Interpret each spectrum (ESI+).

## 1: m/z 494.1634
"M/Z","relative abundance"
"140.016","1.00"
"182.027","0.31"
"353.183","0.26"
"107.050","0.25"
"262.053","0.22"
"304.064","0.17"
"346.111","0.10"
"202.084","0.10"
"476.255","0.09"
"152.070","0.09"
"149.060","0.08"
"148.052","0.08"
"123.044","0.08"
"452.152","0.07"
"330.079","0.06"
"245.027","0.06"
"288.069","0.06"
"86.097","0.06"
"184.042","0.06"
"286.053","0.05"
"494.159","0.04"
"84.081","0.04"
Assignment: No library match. Candidate ion formulas, none certain: C27H28NO6S+ 0.82. Assuming C27H28NO6S+: peaks explained: 452.152 C25H26NO5S+, 346.111 C18H20NO4S+, 330.079 C17H16NO4S+, 304.064 C15H14NO4S+, 288.069 C15H14NO3S+, 286.053 C15H12NO3S+, 262.053 C13H12NO3S+, 245.027 C13H9O3S+, 184.042 C8H10NO2S+, 182.027 C8H8NO2S+, 152.070 C8H10NO2+, 149.060 C9H9O2+, 140.016 C6H6NOS+, 123.044 C7H7O2+, 107.050 C7H7O+, 86.097 C5H12N+. Retention 3.3 min.

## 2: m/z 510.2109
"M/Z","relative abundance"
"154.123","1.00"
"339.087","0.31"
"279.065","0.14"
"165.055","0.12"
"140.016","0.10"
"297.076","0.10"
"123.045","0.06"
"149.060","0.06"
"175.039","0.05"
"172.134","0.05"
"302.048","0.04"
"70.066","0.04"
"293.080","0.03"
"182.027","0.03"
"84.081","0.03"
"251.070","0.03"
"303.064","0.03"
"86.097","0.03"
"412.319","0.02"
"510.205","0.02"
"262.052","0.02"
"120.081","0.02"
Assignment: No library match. Formula: undetermined. Low-mass fragments fit 172.134 C9H18NO2+, 154.123 C9H16NO+, 123.045 C7H7O2+. Retention 3.4 min.

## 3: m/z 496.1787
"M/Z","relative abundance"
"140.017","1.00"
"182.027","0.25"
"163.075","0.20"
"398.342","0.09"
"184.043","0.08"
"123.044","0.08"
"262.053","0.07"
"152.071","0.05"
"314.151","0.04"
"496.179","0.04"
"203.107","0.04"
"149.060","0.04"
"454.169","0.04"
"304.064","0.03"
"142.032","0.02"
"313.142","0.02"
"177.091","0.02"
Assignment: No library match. Candidate ion formulas, none certain: C27H30NO6S+ 0.82. Assuming C27H30NO6S+: peaks explained: 262.053 C13H12NO3S+, 203.107 C13H15O2+, 184.043 C8H10NO2S+, 182.027 C8H8NO2S+, 163.075 C10H11O2+, 152.071 C8H10NO2+, 140.017 C6H6NOS+, 123.044 C7H7O2+. Retention 3.4 min.

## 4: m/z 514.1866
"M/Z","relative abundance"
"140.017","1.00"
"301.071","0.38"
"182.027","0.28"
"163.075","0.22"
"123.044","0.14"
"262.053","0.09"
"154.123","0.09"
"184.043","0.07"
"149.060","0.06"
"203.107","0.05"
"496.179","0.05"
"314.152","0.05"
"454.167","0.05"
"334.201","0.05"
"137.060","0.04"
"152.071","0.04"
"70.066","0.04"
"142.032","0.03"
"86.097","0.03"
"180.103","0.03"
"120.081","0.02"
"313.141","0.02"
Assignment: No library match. Candidate ion formulas, none certain: C25H33NNaO7S+ 0.42. Low-mass fragments fit 154.123 C9H16NO+, 123.044 C7H7O2+. Retention 3.4 min.

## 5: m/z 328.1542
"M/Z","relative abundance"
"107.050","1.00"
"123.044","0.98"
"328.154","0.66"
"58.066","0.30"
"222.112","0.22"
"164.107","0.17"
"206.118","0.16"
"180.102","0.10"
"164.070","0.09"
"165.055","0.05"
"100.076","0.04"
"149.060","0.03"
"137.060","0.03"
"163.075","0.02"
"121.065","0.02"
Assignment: Ion C19H22NO4+, likely [M+H]+ of C19H21NO4; structure open. (p = 0.71). Retention 3.4 min.
Assigned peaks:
58.066 C3H8N+
107.050 C7H7O+
123.044 C7H7O2+
164.070 C9H10NO2+
164.107 C10H14NO+
165.055 C9H9O3+
180.102 C10H14NO2+
206.118 C12H16NO2+
222.112 C12H16NO3+
328.154 C19H22NO4+ (precursor)

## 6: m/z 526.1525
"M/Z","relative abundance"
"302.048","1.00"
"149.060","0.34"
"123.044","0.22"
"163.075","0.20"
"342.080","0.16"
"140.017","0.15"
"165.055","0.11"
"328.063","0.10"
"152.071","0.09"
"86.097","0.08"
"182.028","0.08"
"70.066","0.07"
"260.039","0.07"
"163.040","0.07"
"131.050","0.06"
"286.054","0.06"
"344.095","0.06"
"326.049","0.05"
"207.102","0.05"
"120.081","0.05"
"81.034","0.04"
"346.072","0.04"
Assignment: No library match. Candidate ion formulas, none certain: C21H29NNaO13+ 0.41. Low-mass fragments fit 152.071 C8H10NO2+, 123.044 C7H7O2+. Retention 3.5 min.

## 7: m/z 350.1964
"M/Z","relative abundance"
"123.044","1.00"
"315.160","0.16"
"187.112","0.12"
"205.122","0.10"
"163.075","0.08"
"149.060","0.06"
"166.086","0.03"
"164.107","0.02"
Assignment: Tentatively Rubranol, Oc1ccc(CCCCC(O)CCc2ccc(O)c(O)c2)cc1O (C19H24O5, [M+NH4]+). (p = 0.63). Retention 3.5 min.
Assigned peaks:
123.044 C7H7O2+
149.060 C9H9O2+
163.075 C10H11O2+
187.112 C13H15O+
205.122 C13H17O2+
315.160 C19H23O4+ (H2O + NH3 lost)
Ranked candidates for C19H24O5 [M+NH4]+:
Rubranol, Oc1ccc(CCCCC(O)CCc2ccc(O)c(O)c2)cc1O, p=0.63
not listed, p=0.37

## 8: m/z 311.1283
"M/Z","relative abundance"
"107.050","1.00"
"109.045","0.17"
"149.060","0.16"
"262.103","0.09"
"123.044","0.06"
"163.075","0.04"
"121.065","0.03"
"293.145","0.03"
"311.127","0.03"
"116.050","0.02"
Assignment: Ion C19H19O4+, likely [M+H]+ of C19H18O4; structure open. This scan alone may not settle the call. (p = 0.72). Retention 3.5 min.
Assigned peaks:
107.050 C7H7O+
123.044 C7H7O2+
149.060 C9H9O2+
311.127 C19H19O4+ (precursor)

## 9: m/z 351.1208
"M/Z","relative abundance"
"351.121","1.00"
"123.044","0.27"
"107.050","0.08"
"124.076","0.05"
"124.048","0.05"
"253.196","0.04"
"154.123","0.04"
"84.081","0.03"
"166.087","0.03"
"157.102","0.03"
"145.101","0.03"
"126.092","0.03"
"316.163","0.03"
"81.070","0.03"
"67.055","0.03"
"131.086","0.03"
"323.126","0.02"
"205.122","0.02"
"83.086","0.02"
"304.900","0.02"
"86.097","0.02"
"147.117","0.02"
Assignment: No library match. Formula: undetermined. Low-mass fragments fit 157.102 C12H13+, 154.123 C9H16NO+, 147.117 C11H15+, 131.086 C10H11+, 126.092 C7H12NO+, 124.076 C7H10NO+, 123.044 C7H7O2+, 107.050 C7H7O+, 84.081 C5H10N+, 81.070 C6H9+. Retention 3.5 min.

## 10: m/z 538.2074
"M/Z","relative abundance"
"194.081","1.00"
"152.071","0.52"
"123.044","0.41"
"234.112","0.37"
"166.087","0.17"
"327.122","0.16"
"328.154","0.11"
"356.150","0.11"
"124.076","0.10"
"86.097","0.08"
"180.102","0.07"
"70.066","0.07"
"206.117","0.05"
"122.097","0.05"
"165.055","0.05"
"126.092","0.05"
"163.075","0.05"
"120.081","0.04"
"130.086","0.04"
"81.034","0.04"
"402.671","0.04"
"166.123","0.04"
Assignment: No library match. Formula: undetermined. Low-mass fragments fit 152.071 C8H10NO2+, 124.076 C7H10NO+, 123.044 C7H7O2+, 122.097 C8H12N+. Retention 3.5 min.

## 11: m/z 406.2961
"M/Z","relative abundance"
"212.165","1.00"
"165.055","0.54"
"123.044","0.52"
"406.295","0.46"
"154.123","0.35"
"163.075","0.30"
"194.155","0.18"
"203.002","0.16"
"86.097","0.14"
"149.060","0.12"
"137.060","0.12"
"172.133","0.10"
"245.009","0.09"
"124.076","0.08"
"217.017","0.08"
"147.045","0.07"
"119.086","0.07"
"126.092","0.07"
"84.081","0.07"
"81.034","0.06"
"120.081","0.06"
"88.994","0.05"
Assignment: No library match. Candidate ion formulas, none certain: C24H40NO4+ 0.36. Low-mass fragments fit 172.133 C9H18NO2+, 154.123 C9H16NO+, 137.060 C8H9O2+, 126.092 C7H12NO+, 124.076 C7H10NO+, 123.044 C7H7O2+, 120.081 C8H10N+, 119.086 C9H11+, 86.097 C5H12N+. Retention 3.5 min.

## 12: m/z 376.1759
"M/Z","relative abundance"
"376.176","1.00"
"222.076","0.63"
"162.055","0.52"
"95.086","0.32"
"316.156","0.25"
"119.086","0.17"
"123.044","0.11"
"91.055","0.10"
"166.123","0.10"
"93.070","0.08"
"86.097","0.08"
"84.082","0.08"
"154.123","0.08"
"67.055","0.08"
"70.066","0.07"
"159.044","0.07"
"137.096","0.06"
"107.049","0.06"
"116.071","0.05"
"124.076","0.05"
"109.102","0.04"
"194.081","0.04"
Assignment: Ion formula probably C20H26NO6+. (p = 0.66). Retention 3.5 min.
Assigned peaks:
67.055 C5H7+
70.066 C4H8N+
84.082 C5H10N+
86.097 C5H12N+
91.055 C7H7+
93.070 C7H9+
95.086 C7H11+
107.049 C7H7O+
109.102 C8H13+
116.071 C5H10NO2+
119.086 C9H11+
123.044 C7H7O2+
124.076 C7H10NO+
137.096 C9H13O+
154.123 C9H16NO+
159.044 C10H7O2+
162.055 C9H8NO2+
166.123 C10H16NO+
194.081 C10H12NO3+
222.076 C11H12NO4+
316.156 C18H22NO4+ (C2H4O2 lost)
376.176 C20H26NO6+ (precursor)

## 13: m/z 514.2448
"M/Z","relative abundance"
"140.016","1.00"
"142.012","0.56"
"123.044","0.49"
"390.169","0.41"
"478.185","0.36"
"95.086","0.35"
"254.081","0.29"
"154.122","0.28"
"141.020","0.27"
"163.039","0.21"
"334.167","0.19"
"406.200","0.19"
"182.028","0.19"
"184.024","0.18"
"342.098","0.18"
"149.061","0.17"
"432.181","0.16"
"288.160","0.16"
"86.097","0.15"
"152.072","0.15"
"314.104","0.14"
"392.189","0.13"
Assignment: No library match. Formula: undetermined. Low-mass fragments fit 154.122 C9H16NO+, 123.044 C7H7O2+, 95.086 C7H11+. Retention 3.5 min.

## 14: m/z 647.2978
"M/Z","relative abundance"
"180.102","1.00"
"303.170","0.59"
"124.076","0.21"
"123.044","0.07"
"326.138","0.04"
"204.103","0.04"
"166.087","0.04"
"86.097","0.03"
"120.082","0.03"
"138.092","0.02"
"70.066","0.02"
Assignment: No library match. Formula: undetermined. Low-mass fragments fit 124.076 C7H10NO+, 123.044 C7H7O2+. Retention 3.5 min.

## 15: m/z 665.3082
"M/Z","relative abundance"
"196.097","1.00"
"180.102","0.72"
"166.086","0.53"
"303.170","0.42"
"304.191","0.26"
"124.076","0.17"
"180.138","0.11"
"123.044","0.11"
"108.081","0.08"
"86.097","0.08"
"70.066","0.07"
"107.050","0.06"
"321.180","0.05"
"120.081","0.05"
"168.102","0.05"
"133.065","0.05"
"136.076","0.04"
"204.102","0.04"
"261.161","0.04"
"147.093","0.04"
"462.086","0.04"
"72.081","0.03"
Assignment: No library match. Candidate ion formulas, none certain: C24H49N4O17+ 0.09. Low-mass fragments fit 124.076 C7H10NO+, 123.044 C7H7O2+, 120.081 C8H10N+, 108.081 C7H10N+, 107.050 C7H7O+, 86.097 C5H12N+. Retention 3.5 min.

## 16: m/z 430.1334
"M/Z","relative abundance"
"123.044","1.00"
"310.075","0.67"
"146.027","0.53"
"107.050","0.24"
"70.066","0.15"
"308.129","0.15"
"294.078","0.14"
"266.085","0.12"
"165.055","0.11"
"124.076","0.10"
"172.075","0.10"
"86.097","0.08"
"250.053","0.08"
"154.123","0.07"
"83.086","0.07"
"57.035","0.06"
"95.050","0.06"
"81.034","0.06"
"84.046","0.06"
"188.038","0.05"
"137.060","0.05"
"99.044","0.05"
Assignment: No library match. Formula: undetermined. Low-mass fragments fit 154.123 C9H16NO+, 124.076 C7H10NO+, 123.044 C7H7O2+, 107.050 C7H7O+, 95.050 C6H7O+, 83.086 C6H11+. Retention 3.5 min.

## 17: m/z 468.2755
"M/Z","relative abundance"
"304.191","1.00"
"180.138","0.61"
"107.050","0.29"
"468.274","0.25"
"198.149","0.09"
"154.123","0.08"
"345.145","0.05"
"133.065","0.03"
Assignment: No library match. Candidate ion formulas, none certain: C28H38NO5+ 0.30. Low-mass fragments fit 154.123 C9H16NO+, 107.050 C7H7O+. Retention 3.5 min.

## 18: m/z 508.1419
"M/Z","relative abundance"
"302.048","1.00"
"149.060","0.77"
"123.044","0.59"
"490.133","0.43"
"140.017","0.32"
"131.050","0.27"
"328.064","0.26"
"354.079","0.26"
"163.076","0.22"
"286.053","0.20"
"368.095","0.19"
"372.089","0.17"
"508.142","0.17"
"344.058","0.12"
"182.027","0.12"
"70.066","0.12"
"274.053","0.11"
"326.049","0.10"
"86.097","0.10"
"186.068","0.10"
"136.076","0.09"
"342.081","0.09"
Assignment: Ion formula probably C27H26NO7S+. (p = 0.54). Retention 3.6 min.
Assigned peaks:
70.066 C4H8N+
86.097 C5H12N+
123.044 C7H7O2+
131.050 C9H7O+
136.076 C8H10NO+
140.017 C6H6NOS+
149.060 C9H9O2+
163.076 C10H11O2+
182.027 C8H8NO2S+
186.068 C12H10O2+•
274.053 C14H12NO3S+
286.053 C15H12NO3S+
302.048 C15H12NO4S+
326.049 C17H12NO4S+
328.064 C17H14NO4S+
342.081 C18H16NO4S+
368.095 C20H18NO4S+
372.089 C19H18NO5S+
490.133 C27H24NO6S+ (H2O lost)
508.142 C27H26NO7S+ (precursor)

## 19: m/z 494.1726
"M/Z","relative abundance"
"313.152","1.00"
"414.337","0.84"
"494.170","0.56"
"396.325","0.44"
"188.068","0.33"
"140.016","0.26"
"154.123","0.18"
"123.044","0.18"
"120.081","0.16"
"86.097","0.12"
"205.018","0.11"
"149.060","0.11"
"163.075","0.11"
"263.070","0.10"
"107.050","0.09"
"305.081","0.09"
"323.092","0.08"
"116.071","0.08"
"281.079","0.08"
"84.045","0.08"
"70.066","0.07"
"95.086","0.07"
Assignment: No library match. Formula: undetermined. Low-mass fragments fit 154.123 C9H16NO+, 123.044 C7H7O2+, 120.081 C8H10N+, 116.071 C5H10NO2+, 107.050 C7H7O+, 84.045 C4H6NO+, 70.066 C4H8N+. Retention 3.6 min.

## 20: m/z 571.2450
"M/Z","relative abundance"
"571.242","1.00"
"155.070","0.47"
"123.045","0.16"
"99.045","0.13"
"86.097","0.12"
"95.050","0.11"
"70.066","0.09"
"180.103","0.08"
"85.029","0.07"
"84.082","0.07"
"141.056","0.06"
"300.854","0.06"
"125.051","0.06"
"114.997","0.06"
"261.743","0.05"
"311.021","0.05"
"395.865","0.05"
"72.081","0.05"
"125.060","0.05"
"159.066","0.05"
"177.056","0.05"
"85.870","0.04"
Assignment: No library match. Formula: undetermined. Low-mass fragments fit 155.070 C8H11O3+, 125.060 C7H9O2+, 99.045 C5H7O2+, 95.050 C6H7O+, 85.029 C4H5O2+, 72.081 C4H10N+. Retention 3.6 min.

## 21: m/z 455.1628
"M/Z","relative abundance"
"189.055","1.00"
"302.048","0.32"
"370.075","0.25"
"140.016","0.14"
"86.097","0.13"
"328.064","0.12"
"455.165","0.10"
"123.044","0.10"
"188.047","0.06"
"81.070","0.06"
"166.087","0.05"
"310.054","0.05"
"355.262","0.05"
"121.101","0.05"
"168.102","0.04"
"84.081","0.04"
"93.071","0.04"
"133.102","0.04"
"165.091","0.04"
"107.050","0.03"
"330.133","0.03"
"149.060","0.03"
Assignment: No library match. Candidate ion formulas, none certain: C24H27N2O5S+ 0.35; C18H28N2NaO10+ 0.08. Low-mass fragments fit 166.087 C9H12NO2+, 123.044 C7H7O2+, 86.097 C5H12N+, 81.070 C6H9+. Retention 3.6 min.

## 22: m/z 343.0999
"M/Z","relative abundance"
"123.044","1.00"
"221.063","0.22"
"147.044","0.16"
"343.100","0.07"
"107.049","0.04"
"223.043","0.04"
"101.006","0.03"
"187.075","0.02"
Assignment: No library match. Candidate ion formulas, none certain: C19H19O4S+ 0.63; C13H20NaO9+ 0.37. Assuming C19H19O4S+: peaks explained: 221.063 C12H13O2S+, 147.044 C9H7O2+, 123.044 C7H7O2+, 107.049 C7H7O+. Retention 3.7 min.

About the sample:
Source: Homo sapiens
MS platform: Q Exactive
Treatment: anti-inflammatory diet
Extract: methanol-water (1:1)
Method: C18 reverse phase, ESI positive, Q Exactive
Material: feces
Time: visit T1
Clinical group: rheumatoid arthritis
Title: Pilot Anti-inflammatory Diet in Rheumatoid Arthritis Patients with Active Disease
Tags: rheumatoid arthritis, diet
